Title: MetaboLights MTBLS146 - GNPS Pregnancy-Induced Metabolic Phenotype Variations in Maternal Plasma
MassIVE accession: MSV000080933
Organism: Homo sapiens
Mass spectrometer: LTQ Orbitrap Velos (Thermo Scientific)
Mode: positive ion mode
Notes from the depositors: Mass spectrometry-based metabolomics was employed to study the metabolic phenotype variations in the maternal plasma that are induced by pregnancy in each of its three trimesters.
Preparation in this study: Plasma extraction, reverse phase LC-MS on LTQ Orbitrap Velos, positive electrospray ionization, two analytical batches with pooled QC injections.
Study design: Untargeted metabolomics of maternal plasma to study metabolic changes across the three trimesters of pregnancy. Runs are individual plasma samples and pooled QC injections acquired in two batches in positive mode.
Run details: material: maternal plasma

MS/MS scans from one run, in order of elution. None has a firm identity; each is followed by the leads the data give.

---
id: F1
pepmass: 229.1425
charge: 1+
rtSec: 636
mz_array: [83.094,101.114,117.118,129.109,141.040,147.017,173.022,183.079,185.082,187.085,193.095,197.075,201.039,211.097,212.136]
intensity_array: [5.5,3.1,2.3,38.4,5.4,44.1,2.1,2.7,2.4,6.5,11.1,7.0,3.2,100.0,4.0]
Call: The ion is C12H21O4+. A better scan would help confirm this. Some main peaks are unassigned, so the spectrum may be mixed.

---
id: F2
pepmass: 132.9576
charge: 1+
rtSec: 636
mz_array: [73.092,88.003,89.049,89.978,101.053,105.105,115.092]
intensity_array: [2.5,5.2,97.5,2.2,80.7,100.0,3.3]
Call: Reads as inorganic or metal-containing ion. A better scan would help confirm this.

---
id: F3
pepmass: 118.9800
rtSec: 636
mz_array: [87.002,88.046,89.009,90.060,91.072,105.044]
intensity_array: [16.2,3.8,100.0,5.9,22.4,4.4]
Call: Reads as inorganic or metal-containing ion. A better scan would help confirm this.

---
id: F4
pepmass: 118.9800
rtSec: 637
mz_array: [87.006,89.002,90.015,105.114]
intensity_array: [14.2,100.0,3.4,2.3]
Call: Reads as inorganic or metal-containing ion. A better scan would help confirm this.

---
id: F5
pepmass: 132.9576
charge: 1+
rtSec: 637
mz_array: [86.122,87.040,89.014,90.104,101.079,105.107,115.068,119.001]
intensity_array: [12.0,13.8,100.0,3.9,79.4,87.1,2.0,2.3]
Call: Reads as inorganic or metal-containing ion. A better scan would help confirm this.

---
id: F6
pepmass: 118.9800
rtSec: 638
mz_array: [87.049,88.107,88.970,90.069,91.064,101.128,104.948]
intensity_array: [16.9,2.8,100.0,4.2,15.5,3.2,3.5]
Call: Reads as inorganic or metal-containing ion. A better scan would help confirm this.

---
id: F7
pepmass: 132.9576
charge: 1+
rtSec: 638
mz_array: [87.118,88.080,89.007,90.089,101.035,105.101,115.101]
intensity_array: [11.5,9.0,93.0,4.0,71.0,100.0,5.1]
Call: Reads as inorganic or metal-containing ion. A better scan would help confirm this.

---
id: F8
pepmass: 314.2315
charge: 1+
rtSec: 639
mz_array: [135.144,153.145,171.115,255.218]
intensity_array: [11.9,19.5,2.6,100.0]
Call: Best ion formula, uncertain: C17H32NO4+. A better scan would help confirm this.

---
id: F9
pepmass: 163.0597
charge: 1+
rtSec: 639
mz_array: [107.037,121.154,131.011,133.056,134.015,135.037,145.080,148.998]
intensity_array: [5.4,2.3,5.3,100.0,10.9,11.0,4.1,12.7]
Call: Best ion formula, uncertain: C6H11O5+. A better scan would help confirm this. Some main peaks are unassigned, so the spectrum may be mixed.

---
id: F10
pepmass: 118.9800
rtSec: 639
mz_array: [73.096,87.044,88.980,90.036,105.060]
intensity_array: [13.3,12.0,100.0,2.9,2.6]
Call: Reads as inorganic or metal-containing ion. A better scan would help confirm this.

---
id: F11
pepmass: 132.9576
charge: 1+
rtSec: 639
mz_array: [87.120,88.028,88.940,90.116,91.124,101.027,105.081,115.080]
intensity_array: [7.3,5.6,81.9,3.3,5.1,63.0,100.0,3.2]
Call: Reads as inorganic or metal-containing ion. A better scan would help confirm this.

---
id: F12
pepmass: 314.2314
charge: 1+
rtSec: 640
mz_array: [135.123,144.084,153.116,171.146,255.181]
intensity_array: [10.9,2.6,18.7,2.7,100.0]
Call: Best ion formula, uncertain: C17H32NO4+. A better scan would help confirm this.

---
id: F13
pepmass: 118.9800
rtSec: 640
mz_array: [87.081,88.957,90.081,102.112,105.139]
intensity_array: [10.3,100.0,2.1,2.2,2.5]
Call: Reads as inorganic or metal-containing ion. A better scan would help confirm this.

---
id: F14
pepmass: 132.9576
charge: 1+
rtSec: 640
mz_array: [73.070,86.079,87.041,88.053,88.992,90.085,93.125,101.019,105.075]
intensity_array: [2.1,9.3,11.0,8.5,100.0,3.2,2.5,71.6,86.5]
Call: Reads as inorganic or metal-containing ion. A better scan would help confirm this.

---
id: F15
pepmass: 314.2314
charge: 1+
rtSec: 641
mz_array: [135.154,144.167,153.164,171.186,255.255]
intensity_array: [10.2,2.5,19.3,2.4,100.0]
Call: Best ion formula, uncertain: C17H32NO4+. A better scan would help confirm this. Some main peaks are unassigned, so the spectrum may be mixed.
